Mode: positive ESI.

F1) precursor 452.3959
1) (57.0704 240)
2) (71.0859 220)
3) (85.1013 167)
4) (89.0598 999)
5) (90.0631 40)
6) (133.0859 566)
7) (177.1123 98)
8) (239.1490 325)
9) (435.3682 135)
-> Tentatively CCCCCCCCCCCCCCOCCOCCOCCOCCOCCO or a related isomer (C24H50O6, [M+NH4]+). Class: Organooxygen compounds. (p = 0.55). Retention 342 s.
Structure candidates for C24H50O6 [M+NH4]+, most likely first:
CCCCCCCCCCCCCCOCCOCCOCCOCCOCCO (55%)
other (45%)
Assigned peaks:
435.3682: C24H51O6+ loss of NH3
239.1490: C10H23O6+
85.1013: C6H13+
71.0859: C5H11+
57.0704: C4H9+

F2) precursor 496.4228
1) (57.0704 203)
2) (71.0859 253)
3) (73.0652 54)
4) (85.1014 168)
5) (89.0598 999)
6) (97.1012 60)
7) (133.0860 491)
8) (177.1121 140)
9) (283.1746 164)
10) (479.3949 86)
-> Tentatively 3,6,9,12,15,18-Hexaoxadotriacontan-1-ol, CCCCCCCCCCCCCCOCCOCCOCCOCCOCCOCCO or a related isomer (C26H54O7, [M+NH4]+). Class: Organooxygen compounds. (p = 0.58). Retention 342 s.
Structure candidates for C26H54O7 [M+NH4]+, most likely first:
3,6,9,12,15,18-Hexaoxadotriacontan-1-ol, CCCCCCCCCCCCCCOCCOCCOCCOCCOCCOCCO (58%)
other (42%)
Assigned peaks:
479.3949: C26H55O7+ loss of NH3
283.1746: C12H27O7+
97.1012: C7H13+
85.1014: C6H13+
73.0652: C4H9O+
71.0859: C5H11+
57.0704: C4H9+

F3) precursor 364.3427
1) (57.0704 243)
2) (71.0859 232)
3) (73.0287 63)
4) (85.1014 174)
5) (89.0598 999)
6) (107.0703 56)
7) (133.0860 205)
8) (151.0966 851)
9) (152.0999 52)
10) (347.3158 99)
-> [M+NH4]+ of C20H42O4; probably 2-[2-(2-tetradecoxyethoxy)ethoxy]ethanol, CCCCCCCCCCCCCCOCCOCCOCCO or a near isomer. Class: Organooxygen compounds. (p = 0.71). Retention 342 s.
Structure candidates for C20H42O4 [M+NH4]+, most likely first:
2-[2-(2-tetradecoxyethoxy)ethoxy]ethanol, CCCCCCCCCCCCCCOCCOCCOCCO (71%)
other (29%)
Assigned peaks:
347.3158: C20H43O4+ loss of NH3
151.0966: C6H15O4+
107.0703: C4H11O3+
85.1014: C6H13+
73.0287: C3H5O2+
71.0859: C5H11+
57.0704: C4H9+

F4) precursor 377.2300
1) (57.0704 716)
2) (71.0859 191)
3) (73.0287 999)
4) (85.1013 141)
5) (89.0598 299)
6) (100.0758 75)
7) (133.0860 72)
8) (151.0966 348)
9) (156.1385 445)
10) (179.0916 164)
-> Best ion formula, uncertain: C20H34NaO5+. This ion alone may not settle the call. (p = 0.72). Retention 343 s.
Assigned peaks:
179.0916: C7H15O5+
151.0966: C6H15O4+
85.1013: C6H13+
73.0287: C3H5O2+
71.0859: C5H11+
57.0704: C4H9+

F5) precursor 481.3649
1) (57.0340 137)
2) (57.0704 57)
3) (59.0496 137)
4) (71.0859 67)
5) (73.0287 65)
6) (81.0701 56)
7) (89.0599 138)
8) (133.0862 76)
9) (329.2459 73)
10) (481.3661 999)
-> C30H50NaO3+; most likely C30H50O3 as [M+Na]+. No structure assigned. A better scan would help confirm this. (p = 0.71). Retention 343 s.
Assigned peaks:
481.3661: precursor
329.2459: C20H34NaO2+
81.0701: C6H9+
73.0287: C3H5O2+
71.0859: C5H11+
59.0496: C3H7O+
57.0704: C4H9+
57.0340: C3H5O+

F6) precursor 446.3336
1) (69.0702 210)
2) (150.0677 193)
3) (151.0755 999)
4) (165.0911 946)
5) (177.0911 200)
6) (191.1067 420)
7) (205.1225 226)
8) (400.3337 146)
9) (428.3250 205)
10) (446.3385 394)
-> Neutral losses: H2O to 428.3250. Fragments with one fitting formula: 69.0702 C5H9+. Retention 343 s.

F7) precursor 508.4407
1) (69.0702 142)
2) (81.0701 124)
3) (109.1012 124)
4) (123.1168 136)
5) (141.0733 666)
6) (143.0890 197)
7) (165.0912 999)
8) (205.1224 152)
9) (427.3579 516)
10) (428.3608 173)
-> Fragments with one fitting formula: 123.1168 C9H15+, 109.1012 C8H13+, 81.0701 C6H9+, 69.0702 C5H9+. Retention 343 s.

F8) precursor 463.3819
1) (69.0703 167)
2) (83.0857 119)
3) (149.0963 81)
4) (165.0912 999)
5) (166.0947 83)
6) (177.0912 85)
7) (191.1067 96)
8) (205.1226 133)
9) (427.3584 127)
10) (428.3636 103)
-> Ranked ion formulas (unconfirmed): C26H55O4S+, score 0.10. Fragments with one fitting formula: 149.0963 C10H13O+, 83.0857 C6H11+, 69.0703 C5H9+. Retention 344 s.

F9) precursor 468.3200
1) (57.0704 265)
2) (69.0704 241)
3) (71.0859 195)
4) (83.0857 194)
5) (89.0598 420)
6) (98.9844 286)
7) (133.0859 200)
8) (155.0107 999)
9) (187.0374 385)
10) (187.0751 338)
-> Fragments with one fitting formula: 89.0598 C4H9O2+, 83.0857 C6H11+, 71.0859 C5H11+, 69.0704 C5H9+, 57.0704 C4H9+. Retention 344 s.

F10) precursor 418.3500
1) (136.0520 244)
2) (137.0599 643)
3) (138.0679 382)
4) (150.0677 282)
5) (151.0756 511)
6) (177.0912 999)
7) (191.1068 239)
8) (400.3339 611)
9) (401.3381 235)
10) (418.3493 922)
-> Unassigned. Retention 345 s.

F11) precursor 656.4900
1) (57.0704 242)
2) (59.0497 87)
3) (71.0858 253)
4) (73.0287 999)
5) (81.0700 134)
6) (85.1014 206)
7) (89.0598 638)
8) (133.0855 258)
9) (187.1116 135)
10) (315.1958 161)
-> Fragments with one fitting formula: 89.0598 C4H9O2+, 85.1014 C6H13+, 81.0700 C6H9+, 73.0287 C3H5O2+, 71.0858 C5H11+, 59.0497 C3H7O+, 57.0704 C4H9+. Retention 346 s.

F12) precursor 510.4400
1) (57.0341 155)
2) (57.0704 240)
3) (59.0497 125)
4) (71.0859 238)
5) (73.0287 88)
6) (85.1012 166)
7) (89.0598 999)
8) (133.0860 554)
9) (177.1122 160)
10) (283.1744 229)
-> Tentatively CCCCCCCCCCCCCCCOCCOCCOCCOCCOCCOCCO or a related isomer (C27H56O7, [M+NH4]+). Class: Organooxygen compounds. (p = 0.62). Retention 347 s.
Structure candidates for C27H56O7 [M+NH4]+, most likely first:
CCCCCCCCCCCCCCCOCCOCCOCCOCCOCCOCCO (62%)
other (38%)
Assigned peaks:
283.1744: C12H27O7+
85.1012: C6H13+
73.0287: C3H5O2+
71.0859: C5H11+
59.0497: C3H7O+
57.0704: C4H9+
57.0341: C3H5O+

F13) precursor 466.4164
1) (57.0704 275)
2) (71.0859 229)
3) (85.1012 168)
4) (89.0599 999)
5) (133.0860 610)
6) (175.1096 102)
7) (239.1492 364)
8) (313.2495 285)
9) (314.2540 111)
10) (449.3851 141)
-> Fragments with one fitting formula: 89.0599 C4H9O2+, 85.1012 C6H13+, 71.0859 C5H11+, 57.0704 C4H9+. Retention 348 s.

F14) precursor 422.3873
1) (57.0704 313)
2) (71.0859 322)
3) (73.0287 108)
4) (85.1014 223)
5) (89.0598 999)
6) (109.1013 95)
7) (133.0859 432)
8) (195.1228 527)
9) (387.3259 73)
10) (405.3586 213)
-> Tentatively 2-[2-[2-(2-pentadecoxyethoxy)ethoxy]ethoxy]ethanol, CCCCCCCCCCCCCCCOCCOCCOCCOCCO or a related isomer (C23H48O5, [M+NH4]+). Class: Organooxygen compounds. (p = 0.69). Retention 349 s.
Structure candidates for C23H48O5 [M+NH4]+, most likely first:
2-[2-[2-(2-pentadecoxyethoxy)ethoxy]ethoxy]ethanol, CCCCCCCCCCCCCCCOCCOCCOCCOCCO (69%)
other (31%)
Assigned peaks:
405.3586: C23H49O5+ loss of NH3
195.1228: C8H19O5+
109.1013: C8H13+
85.1014: C6H13+
73.0287: C3H5O2+
71.0859: C5H11+
57.0704: C4H9+

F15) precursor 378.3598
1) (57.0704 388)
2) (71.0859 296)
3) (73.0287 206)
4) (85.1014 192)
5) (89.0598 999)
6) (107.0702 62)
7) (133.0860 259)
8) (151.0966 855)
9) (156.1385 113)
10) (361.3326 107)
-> [M+NH4]+ of C21H44O4; probably 2-[2-(2-pentadecoxyethoxy)ethoxy]ethanol, CCCCCCCCCCCCCCCOCCOCCOCCO or a near isomer. Class: Organooxygen compounds. (p = 0.70). Retention 349 s.
Structure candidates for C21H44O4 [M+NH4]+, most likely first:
2-[2-(2-pentadecoxyethoxy)ethoxy]ethanol, CCCCCCCCCCCCCCCOCCOCCOCCO (70%)
other (30%)
Assigned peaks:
361.3326: C21H45O4+ loss of NH3
156.1385: C9H18NO+
151.0966: C6H15O4+
107.0702: C4H11O3+
85.1014: C6H13+
73.0287: C3H5O2+
71.0859: C5H11+
57.0704: C4H9+

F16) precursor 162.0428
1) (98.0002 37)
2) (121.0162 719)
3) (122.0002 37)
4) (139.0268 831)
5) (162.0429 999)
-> Probably not a sample metabolite as such: calcium adduct ion, CaC2H10N4O2+. (p = 0.67). Retention 349 s.

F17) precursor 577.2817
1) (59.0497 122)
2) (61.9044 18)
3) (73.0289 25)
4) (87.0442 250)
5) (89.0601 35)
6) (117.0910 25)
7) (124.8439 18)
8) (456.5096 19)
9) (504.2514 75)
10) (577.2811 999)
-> Best ion formula, uncertain: C35H37N4O4+. (p = 0.65). Retention 349 s.
Structure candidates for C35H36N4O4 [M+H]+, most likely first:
C=CC1=C(C)C2=NC1=CC1=NC(=CC3=NC(=CC4=NC(=C2)C(C)=C4C)C(C)=C3CCC(=O)OC)C(CCC(=O)OC)=C1C (in silico) (13%)
other (87%)
Assigned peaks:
577.2811: precursor
504.2514: C34H34NO3+ loss of CH3N3O
117.0910: C6H13O2+
87.0442: C4H7O2+
73.0289: C3H5O2+
59.0497: C3H7O+

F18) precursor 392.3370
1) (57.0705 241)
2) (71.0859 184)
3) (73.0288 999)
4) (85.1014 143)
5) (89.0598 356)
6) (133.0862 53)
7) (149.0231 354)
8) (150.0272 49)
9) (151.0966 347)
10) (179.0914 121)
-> C21H46NO5+; most likely C21H42O5 as [M+NH4]+. No structure assigned. (p = 0.78). Retention 350 s.
Structure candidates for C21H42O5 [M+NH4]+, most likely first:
CCCCCCCCCCCCCCOCCOCCOCCOC=O (in silico) (19%)
other (81%)
Assigned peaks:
179.0914: C7H15O5+
151.0966: C6H15O4+
85.1014: C6H13+
73.0288: C3H5O2+
71.0859: C5H11+
57.0705: C4H9+

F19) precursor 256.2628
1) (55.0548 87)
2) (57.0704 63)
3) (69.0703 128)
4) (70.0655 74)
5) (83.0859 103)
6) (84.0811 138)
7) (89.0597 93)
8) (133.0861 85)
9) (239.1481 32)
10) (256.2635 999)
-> C16H34NO+; most likely C16H33NO as [M+H]+. No structure assigned. (p = 0.70). Retention 351 s.
Assigned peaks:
256.2635: precursor
84.0811: C5H10N+
83.0859: C6H11+
70.0655: C4H8N+
69.0703: C5H9+
57.0704: C4H9+
55.0548: C4H7+

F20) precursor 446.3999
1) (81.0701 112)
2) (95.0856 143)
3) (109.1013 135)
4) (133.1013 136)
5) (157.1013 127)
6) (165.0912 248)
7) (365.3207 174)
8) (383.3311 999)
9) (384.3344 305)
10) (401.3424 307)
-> Neutral losses: C2H7N to 401.3424. Fragments with one fitting formula: 157.1013 C12H13+, 133.1013 C10H13+, 109.1013 C8H13+, 95.0856 C7H11+, 81.0701 C6H9+. Retention 351 s.

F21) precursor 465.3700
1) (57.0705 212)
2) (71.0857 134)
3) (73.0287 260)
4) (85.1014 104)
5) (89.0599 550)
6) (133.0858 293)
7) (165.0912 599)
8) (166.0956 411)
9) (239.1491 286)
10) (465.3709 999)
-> C30H50NaO2+; most likely C30H50O2 as [M+Na]+. No structure assigned. This ion alone may not settle the call. (p = 0.79). Retention 351 s.
Assigned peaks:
465.3709: precursor
165.0912: C10H13O2+
85.1014: C6H13+
73.0287: C3H5O2+
71.0857: C5H11+
57.0705: C4H9+

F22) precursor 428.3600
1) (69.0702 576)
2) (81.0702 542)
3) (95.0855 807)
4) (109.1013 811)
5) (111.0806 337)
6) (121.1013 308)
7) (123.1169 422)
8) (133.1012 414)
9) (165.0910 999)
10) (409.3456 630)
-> Fragments with one fitting formula: 133.1012 C10H13+, 123.1169 C9H15+, 121.1013 C9H13+, 111.0806 C7H11O+, 109.1013 C8H13+, 95.0855 C7H11+, 81.0702 C6H9+, 69.0702 C5H9+. Retention 352 s.

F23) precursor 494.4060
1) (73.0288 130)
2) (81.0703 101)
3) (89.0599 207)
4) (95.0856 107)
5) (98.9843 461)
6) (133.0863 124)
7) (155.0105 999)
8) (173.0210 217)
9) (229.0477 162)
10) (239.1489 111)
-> Composition C26H56NO7+; not identified further. A better scan would help confirm this. Some main peaks are unassigned, so the spectrum may be mixed. Retention 353 s.

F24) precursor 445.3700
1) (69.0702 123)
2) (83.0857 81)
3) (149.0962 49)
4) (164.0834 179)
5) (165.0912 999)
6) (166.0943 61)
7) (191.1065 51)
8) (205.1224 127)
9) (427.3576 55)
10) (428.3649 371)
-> C29H49O3+; most likely C29H48O3 as [M+H]+. No structure assigned. Class: Prenol lipids. (p = 0.88). Retention 354 s.
Structure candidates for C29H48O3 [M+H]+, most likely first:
Cc1c(C)c2c(c(C)c1O)CC(=O)C(C)(CCCC(C)CCCC(C)CCCC(C)C)O2 (17%)
Cc1c(C)c2c(c(C)c1O)CCC(C)(CCCC(C)CCCC(C)CCCC1(C)CO1)O2 (in silico) (6%)
other (77%)
Assigned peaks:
428.3649: C29H48O2+•
427.3576: C29H47O2+ loss of H2O
205.1224: C13H17O2+
191.1065: C12H15O2+
165.0912: C10H13O2+
164.0834: C10H12O2+•
149.0962: C10H13O+
83.0857: C6H11+
69.0702: C5H9+

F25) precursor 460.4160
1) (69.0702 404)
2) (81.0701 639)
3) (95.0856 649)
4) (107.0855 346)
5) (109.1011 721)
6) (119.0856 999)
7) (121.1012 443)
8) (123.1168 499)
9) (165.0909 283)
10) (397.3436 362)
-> C30H54NO2+; most likely C30H50O2 as [M+NH4]+. No structure assigned. (p = 0.76). Retention 354 s.
Assigned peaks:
165.0909: C10H13O2+
123.1168: C9H15+
121.1012: C9H13+
119.0856: C9H11+
109.1011: C8H13+
107.0855: C8H11+
95.0856: C7H11+
81.0701: C6H9+
69.0702: C5H9+

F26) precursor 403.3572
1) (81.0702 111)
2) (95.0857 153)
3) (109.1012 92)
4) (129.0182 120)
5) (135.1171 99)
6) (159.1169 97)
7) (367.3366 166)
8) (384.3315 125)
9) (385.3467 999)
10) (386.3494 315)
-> Best ion formula, uncertain: C27H47O2+. (p = 0.76). Retention 355 s.
Structure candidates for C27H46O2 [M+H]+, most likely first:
7alpha-Hydroxycholesterol, CC(C)CCCC(C)C1CCC2C3C(O)C=C4CC(O)CCC4(C)C3CCC12C (27%)
CC(C)CCCC(C)C1CCC2(O)C3CC=C4CC(O)CCC4(C)C3CCC12C (13%)
5Alpha-Cholestan-3Beta-Ol-6-One, CC(C)CCCC(C)C1CCC2C3CC(=O)C4CC(O)CCC4(C)C3CCC12C (8%)
CCCCCCCCC1CCC2C3CC(=O)C4CC(O)CCC4(C)C3CCC12C (5%)
5a-hydroxy-6-ketocholestane, CC(C)CCCC(C)C1CCC2C3CC(=O)C4(O)CCCCC4(C)C3CCC12C (3%)
other (44%)
Assigned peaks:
385.3467: C27H45O+ loss of H2O
367.3366: C27H43+ loss of 2 H2O
159.1169: C12H15+
135.1171: C10H15+
109.1012: C8H13+
95.0857: C7H11+
81.0702: C6H9+

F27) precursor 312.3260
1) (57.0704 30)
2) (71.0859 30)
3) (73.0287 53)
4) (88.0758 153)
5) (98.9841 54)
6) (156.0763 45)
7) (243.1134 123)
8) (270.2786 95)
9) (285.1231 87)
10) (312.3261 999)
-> Best ion formula, uncertain: C20H42NO+. Retention 355 s.

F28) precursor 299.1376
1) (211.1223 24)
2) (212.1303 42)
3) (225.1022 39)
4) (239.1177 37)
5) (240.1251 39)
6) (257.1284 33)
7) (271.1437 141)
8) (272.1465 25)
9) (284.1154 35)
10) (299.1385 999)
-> C17H19N2O3+; most likely C17H18N2O3 as [M+H]+. No structure assigned. A better scan would help confirm this. (p = 0.72). Retention 356 s.
Assigned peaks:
299.1385: precursor
284.1154: C16H16N2O3+•
271.1437: C16H19N2O2+ loss of CO
257.1284: C15H17N2O2+ loss of C2H2O
240.1251: C15H16N2O+•
239.1177: C15H15N2O+ loss of C2H4O2
225.1022: C14H13N2O+ loss of C3H6O2
212.1303: C14H16N2+•
211.1223: C14H15N2+ loss of C3H4O3

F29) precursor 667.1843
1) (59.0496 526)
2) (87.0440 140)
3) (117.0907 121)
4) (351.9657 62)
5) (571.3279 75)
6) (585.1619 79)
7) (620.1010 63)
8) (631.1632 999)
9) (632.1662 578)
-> Neutral losses: 2 H2O to 631.1632. Fragments with one fitting formula: 87.0440 C4H7O2+, 59.0496 C3H7O+. Retention 356 s.

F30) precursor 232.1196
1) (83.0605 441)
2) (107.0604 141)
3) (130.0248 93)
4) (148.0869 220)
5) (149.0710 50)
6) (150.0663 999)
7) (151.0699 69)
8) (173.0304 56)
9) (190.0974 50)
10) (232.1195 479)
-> C11H14N5O+; most likely C11H13N5O as [M+H]+. No structure assigned. (p = 0.84). Retention 356 s.
Assigned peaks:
232.1195: precursor
190.0974: C10H12N3O+ loss of CH2N2
150.0663: C7H8N3O+ loss of C4H6N2
149.0710: C8H9N2O+ loss of C3H5N3
148.0869: C8H10N3+ loss of C3H4N2O
107.0604: C6H7N2+
83.0605: C4H7N2+

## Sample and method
Organism: Rattus norvegicus
MS platform: Q Exactive
Study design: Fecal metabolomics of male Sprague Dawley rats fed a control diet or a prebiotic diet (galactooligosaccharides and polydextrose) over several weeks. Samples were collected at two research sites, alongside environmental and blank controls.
Material: feces
Project: ONR RatStudy
Repository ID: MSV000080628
